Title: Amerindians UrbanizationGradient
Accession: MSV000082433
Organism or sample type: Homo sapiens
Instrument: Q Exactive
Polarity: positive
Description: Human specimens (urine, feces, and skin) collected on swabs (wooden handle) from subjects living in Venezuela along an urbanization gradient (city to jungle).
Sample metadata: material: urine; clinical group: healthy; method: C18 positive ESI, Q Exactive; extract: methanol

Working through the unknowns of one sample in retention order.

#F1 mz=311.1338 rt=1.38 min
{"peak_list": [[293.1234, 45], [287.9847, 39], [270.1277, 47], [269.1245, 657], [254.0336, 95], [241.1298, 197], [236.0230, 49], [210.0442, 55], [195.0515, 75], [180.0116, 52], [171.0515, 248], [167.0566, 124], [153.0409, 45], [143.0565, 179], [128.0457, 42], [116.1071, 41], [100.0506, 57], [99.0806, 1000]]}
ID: Losses from the precursor: C2H2O to 269.1245. Ranked ion formulas (unconfirmed): C13H19N4O5+, score 0.52. If right, neutral C13H18N4O5, [M+H]+. Assuming C13H19N4O5+: main product ions: 293.1234 C13H17N4O4+, 269.1245 C11H17N4O4+, 241.1298 C10H17N4O3+, 195.0515 C7H7N4O3+, 171.0515 C5H7N4O3+, 167.0566 C6H7N4O2+, 153.0409 C5H5N4O2+, 143.0565 C4H7N4O2+, 128.0457 C4H6N3O2+, 116.1071 C6H14NO+, 100.0506 C3H6N3O+, 99.0806 C6H11O+.

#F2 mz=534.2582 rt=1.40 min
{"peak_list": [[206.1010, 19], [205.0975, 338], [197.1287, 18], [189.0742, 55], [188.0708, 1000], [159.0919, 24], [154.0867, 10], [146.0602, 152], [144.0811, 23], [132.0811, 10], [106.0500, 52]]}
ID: Tentative composition C25H36N5O8+. A better scan would help confirm this. Estimated probability 0.87.
Peak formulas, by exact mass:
  205.0975 C11H13N2O2+
  188.0708 C11H10NO2+
  146.0602 C9H8NO+
  106.0500 C3H8NO3+

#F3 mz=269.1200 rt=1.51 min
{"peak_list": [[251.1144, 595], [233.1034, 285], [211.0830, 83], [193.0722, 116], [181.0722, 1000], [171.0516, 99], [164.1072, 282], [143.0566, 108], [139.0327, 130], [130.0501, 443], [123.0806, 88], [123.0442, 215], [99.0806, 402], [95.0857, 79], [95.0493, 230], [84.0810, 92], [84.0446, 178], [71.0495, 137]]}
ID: Fragments with one fitting formula: 95.0857 C7H11+, 71.0495 C4H7O+.

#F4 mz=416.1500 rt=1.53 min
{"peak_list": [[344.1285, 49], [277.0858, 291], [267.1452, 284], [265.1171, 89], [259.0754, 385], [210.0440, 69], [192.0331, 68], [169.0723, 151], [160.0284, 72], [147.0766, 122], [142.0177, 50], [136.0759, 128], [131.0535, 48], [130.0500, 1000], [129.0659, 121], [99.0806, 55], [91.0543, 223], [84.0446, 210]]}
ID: Fragments with one fitting formula: 147.0766 C5H11N2O3+, 130.0500 C5H8NO3+, 129.0659 C5H9N2O2+, 91.0543 C7H7+, 84.0446 C4H6NO+. Often a marker: 91.0543 (benzyl or tropylium), 84.0446 (glutamate or glutamine fragment); isomers are possible. Ranked ion formulas (unconfirmed): C18H22N7O3S+, score 0.10.

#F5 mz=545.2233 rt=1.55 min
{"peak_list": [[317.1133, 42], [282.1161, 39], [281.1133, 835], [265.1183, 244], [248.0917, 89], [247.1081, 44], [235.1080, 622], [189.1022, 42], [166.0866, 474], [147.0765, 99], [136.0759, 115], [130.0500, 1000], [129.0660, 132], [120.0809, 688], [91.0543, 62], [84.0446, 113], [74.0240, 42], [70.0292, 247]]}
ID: Fragments with one fitting formula: 147.0765 C5H11N2O3+, 130.0500 C5H8NO3+, 129.0660 C5H9N2O2+, 120.0809 C8H10N+, 91.0543 C7H7+, 84.0446 C4H6NO+, 70.0292 C3H4NO+. Often a marker: 120.0809 (phenylalanine immonium); isomers are possible.

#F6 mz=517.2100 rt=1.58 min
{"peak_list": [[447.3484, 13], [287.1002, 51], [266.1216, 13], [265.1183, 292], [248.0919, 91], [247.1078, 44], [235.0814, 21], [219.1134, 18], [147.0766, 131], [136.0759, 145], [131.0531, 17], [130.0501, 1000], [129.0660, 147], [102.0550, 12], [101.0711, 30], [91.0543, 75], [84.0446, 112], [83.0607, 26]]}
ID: Fragments with one fitting formula: 147.0766 C5H11N2O3+, 130.0501 C5H8NO3+, 129.0660 C5H9N2O2+, 91.0543 C7H7+, 84.0446 C4H6NO+.

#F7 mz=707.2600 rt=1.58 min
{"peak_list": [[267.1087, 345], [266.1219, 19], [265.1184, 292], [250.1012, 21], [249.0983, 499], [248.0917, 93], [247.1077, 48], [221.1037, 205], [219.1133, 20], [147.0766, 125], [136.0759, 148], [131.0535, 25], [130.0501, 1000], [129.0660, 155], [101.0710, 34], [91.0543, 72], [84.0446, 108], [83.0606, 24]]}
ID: Fragments with one fitting formula: 147.0766 C5H11N2O3+, 130.0501 C5H8NO3+, 129.0660 C5H9N2O2+, 91.0543 C7H7+, 84.0446 C4H6NO+.

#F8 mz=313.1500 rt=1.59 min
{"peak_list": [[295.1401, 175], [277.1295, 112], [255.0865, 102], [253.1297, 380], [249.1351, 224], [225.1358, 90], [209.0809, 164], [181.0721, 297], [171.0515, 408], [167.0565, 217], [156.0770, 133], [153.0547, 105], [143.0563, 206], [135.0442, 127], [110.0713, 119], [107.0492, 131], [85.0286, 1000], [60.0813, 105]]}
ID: Losses from the precursor: H2O to 295.1401, C2H4O2 to 253.1297, CH2O2 + H2O to 249.1351, C8H13NO5 to 110.0713. Fragments with one fitting formula: 110.0713 C5H8N3+, 85.0286 C4H5O2+, 60.0813 C3H10N+. Often a marker: 85.0286 (the acylcarnitine marker); isomers are possible. Ranked ion formulas (unconfirmed): C13H21N4O5+, score 0.10.

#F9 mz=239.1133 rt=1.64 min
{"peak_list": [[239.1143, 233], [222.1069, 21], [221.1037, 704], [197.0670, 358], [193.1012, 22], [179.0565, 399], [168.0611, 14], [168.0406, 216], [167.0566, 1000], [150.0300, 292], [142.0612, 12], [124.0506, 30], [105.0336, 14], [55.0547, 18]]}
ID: Ion C10H15N4O3+, likely [M+H]+ of C10H14N4O3; structure open. Estimated probability 0.74.
Peak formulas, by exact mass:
  239.1143 precursor
  221.1037 C10H13N4O2+ (H2O lost)
  197.0670 C7H9N4O3+ (C3H6 lost)
  179.0565 C7H7N4O2+ (C3H8O lost)
  168.0406 C6H6N3O3+ (C4H9N lost)
  167.0566 C6H7N4O2+ (C4H8O lost)
  150.0300 C6H4N3O2+ (C4H11NO lost)

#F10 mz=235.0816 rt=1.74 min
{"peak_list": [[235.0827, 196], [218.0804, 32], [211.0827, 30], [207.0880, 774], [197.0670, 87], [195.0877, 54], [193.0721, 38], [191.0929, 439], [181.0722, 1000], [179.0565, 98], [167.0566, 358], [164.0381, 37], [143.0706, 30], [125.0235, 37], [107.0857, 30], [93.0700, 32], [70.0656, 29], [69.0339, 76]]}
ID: Losses from the precursor: CO to 207.0880, CO2 to 191.0929. Fragments with one fitting formula: 69.0339 C4H5O+. Ranked ion formulas (unconfirmed): C10H19O2S2+, score 0.12; C10H11N4O3+, score 0.09.

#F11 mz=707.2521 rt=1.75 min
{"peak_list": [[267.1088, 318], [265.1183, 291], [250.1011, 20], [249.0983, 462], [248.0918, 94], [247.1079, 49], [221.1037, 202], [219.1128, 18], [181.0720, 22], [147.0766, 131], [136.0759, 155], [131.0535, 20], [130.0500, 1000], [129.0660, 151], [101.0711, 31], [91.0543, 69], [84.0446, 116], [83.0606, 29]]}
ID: Fragments with one fitting formula: 147.0766 C5H11N2O3+, 130.0500 C5H8NO3+, 129.0660 C5H9N2O2+, 91.0543 C7H7+, 84.0446 C4H6NO+.

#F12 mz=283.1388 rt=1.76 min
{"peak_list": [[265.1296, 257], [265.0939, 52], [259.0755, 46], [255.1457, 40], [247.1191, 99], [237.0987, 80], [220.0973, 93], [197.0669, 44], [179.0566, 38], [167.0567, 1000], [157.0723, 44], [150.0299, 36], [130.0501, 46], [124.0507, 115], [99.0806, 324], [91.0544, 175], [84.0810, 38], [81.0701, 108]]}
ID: Fragments with one fitting formula: 81.0701 C6H9+. Ranked ion formulas (unconfirmed): C12H19N4O4+, score 0.14.

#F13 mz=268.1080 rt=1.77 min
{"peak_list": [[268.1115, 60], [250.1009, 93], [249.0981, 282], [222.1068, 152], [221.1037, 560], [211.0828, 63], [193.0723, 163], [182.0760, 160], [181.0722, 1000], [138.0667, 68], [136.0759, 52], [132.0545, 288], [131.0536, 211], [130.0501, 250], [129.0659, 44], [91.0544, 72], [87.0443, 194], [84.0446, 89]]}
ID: Tentative composition C15H14N3O2+. Some main peaks are unassigned, so the spectrum may be mixed.

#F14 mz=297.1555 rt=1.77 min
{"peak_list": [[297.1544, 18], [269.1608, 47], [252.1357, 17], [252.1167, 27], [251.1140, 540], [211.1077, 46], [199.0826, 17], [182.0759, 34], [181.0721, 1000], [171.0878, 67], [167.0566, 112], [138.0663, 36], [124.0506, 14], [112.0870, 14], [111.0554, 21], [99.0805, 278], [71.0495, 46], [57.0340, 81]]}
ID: Ion C13H21N4O4+, likely [M+H]+ of C13H20N4O4; structure open. Class: Imidazopyrimidines. A better scan would help confirm this. Estimated probability 0.89.
Peak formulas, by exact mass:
  297.1544 precursor
  269.1608 C12H21N4O3+ (CO lost)
  251.1140 C11H15N4O3+ (C2H6O lost)
  211.1077 C10H15N2O3+ (C3H6N2O lost)
  181.0721 C7H9N4O2+
  171.0878 C6H11N4O2+
  167.0566 C6H7N4O2+
  99.0805 C6H11O+
  71.0495 C4H7O+
  57.0340 C3H5O+
Candidates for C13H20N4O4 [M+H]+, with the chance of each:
  0.07 1-(5,6-dihydroxyhexyl)-3,7-dimethylpurine-2,6-dione, Cn1cnc2c1c(=O)n(CCCCC(O)CO)c(=O)n2C
  0.04 1-(4,5-dihydroxyhexyl)-3,7-dimethylpurine-2,6-dione, CC(O)C(O)CCCn1c(=O)c2c(ncn2C)n(C)c1=O
  0.89 not listed

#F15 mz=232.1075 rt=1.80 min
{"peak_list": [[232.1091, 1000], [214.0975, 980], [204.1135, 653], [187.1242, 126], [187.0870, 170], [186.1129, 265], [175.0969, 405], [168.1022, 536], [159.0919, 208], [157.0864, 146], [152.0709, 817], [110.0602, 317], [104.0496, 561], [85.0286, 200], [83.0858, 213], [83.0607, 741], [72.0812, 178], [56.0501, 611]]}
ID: Likely 4-Formylaminoantipyrine, Cc1c(NC=O)c(=O)n(-c2ccccc2)n1C (C12H13N3O2, [M+H]+). Class: Azoles. Estimated probability 0.82.
Peak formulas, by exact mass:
  232.1091 precursor
  214.0975 C12H12N3O+ (H2O lost)
  204.1135 C11H14N3O+ (CO lost)
  187.0870 C11H11N2O+ (CH3NO lost)
  159.0919 C10H11N2+ (C2H3NO2 lost)
  152.0709 C8H10NO2+ (C4H4N2 lost)
  110.0602 C6H8NO+
  104.0496 C7H6N+
  85.0286 C4H5O2+
  83.0858 C6H11+
  83.0607 C4H7N2+
  72.0812 C4H10N+
  56.0501 C3H6N+
Candidates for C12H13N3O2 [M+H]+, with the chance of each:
  0.82 4-Formylaminoantipyrine, Cc1c(NC=O)c(=O)n(-c2ccccc2)n1C
  0.18 not listed
